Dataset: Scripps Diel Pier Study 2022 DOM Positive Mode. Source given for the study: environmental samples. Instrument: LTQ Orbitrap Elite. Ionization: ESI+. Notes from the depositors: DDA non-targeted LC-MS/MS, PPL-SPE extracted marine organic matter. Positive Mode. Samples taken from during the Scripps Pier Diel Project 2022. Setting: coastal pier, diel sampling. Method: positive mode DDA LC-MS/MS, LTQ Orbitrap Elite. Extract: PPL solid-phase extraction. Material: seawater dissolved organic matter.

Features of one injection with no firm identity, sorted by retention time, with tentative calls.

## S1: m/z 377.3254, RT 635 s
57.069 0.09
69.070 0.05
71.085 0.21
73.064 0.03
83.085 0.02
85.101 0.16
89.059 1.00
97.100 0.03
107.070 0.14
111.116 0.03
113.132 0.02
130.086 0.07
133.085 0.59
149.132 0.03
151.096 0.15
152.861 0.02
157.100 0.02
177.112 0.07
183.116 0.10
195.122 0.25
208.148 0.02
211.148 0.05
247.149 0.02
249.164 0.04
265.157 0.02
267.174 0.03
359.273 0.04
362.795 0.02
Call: Tentatively 2-[2-[2-(2-tridecoxyethoxy)ethoxy]ethoxy]ethanol, CCCCCCCCCCCCCOCCOCCOCCOCCO or a related isomer (C21H44O5, [M+H]+). Likely class: Organooxygen compounds.
Ranked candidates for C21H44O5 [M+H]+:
2-[2-[2-(2-tridecoxyethoxy)ethoxy]ethoxy]ethanol, CCCCCCCCCCCCCOCCOCCOCCOCCO, p=0.57
other, p=0.43
Fragment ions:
195.122 C8H19O5+
151.096 C6H15O4+
107.070 C4H11O3+
85.101 C6H13+
71.085 C5H11+
69.070 C5H9+
57.069 C4H9+

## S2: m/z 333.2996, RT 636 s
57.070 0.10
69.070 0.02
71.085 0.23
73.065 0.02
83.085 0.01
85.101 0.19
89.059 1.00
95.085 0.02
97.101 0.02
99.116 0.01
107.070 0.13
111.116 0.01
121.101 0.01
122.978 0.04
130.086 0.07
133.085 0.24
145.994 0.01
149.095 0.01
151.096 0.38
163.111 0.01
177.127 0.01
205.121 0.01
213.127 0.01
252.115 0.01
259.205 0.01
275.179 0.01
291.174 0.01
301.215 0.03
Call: Tentatively 2-[2-(2-tridecoxyethoxy)ethoxy]ethanol, CCCCCCCCCCCCCOCCOCCOCCO or a related isomer (C19H40O4, [M+H]+). Likely class: Organooxygen compounds.
Ranked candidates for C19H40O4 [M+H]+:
2-[2-(2-tridecoxyethoxy)ethoxy]ethanol, CCCCCCCCCCCCCOCCOCCOCCO, p=0.63
2-[2-[2-(11-methyldodecoxy)ethoxy]ethoxy]ethanol, CC(C)CCCCCCCCCCOCCOCCOCCO, p=0.04
other, p=0.33
Fragment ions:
151.096 C6H15O4+
107.070 C4H11O3+
85.101 C6H13+
71.085 C5H11+
57.070 C4H9+

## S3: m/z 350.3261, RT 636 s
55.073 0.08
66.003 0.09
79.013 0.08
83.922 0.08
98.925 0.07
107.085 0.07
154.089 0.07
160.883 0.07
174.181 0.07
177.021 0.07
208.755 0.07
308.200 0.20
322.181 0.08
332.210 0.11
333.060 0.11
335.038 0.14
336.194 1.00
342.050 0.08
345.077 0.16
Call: Composition C19H44NO4+; not identified further. This ion alone may not settle the call.

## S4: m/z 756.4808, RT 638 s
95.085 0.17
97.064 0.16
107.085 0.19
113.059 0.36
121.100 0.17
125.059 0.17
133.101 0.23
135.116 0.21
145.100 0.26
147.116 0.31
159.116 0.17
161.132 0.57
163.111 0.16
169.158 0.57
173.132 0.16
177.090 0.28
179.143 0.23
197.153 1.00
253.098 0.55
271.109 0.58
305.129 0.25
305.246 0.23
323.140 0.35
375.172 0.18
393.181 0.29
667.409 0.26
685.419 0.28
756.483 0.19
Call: By mass alone: 169.158 C11H21O+, 163.111 C11H15O+, 161.132 C12H17+, 159.116 C12H15+, 147.116 C11H15+, 145.100 C11H13+, 135.116 C10H15+, 133.101 C10H13+, 125.059 C7H9O2+, 121.100 C9H13+, 113.059 C6H9O2+, 107.085 C8H11+, 97.064 C6H9O+, 95.085 C7H11+.

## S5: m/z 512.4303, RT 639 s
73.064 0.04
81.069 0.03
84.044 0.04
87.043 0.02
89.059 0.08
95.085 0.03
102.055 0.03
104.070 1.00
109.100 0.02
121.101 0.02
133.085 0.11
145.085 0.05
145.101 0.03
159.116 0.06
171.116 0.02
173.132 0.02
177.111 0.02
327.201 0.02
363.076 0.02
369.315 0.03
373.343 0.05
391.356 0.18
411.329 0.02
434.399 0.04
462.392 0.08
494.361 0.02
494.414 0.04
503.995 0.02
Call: Likely formula C30H57NO5 ([M+H]+, ion C30H58NO5+).
Fragment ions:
462.392 C29H52NO3+ (CH6O2 lost)
391.356 C26H47O2+
159.116 C12H15+
145.085 C7H13O3+
104.070 C4H10NO2+
84.044 C4H6NO+

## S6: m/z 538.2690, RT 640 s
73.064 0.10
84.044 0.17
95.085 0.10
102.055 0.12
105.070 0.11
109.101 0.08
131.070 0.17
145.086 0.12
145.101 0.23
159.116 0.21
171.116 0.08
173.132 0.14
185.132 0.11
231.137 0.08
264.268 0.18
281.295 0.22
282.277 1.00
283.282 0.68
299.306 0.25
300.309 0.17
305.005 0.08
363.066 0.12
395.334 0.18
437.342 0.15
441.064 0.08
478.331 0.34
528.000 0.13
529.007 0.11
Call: By mass alone: 173.132 C13H17+, 171.116 C13H15+, 159.116 C12H15+, 145.086 C7H13O3+, 131.070 C6H11O3+, 109.101 C8H13+, 105.070 C8H9+, 102.055 C4H8NO2+, 95.085 C7H11+, 84.044 C4H6NO+, 73.064 C4H9O+. Often a marker: 84.044 (glutamate or glutamine fragment); isomers are possible.

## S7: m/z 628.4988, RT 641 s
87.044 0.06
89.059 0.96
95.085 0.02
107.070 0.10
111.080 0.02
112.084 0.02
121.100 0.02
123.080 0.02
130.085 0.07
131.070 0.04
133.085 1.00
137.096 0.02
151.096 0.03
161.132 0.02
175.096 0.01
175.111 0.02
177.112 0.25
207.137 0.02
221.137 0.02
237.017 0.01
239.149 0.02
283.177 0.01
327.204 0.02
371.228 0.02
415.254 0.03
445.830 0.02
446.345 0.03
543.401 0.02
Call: Likely formula C32H66O10 ([M+NH4]+, ion C32H70NO10+). Likely class: Organooxygen compounds.
Ranked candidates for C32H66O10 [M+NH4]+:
CCCCCCCCCCCCCCOCCOCCOCCOCCOCCOCCOCCOCCOCCO, p=0.46
other, p=0.54
Fragment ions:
177.112 C8H17O4+
133.085 C6H13O3+
107.070 C4H11O3+
89.059 C4H9O2+
87.044 C4H7O2+

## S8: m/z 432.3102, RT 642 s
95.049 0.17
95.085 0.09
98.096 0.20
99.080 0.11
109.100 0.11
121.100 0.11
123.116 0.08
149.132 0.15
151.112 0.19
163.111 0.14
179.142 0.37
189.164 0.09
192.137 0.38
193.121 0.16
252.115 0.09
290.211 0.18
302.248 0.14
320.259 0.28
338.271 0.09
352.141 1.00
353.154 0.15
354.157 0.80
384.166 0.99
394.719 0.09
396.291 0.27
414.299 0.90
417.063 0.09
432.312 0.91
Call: Composition C26H42NO4+; not identified further.
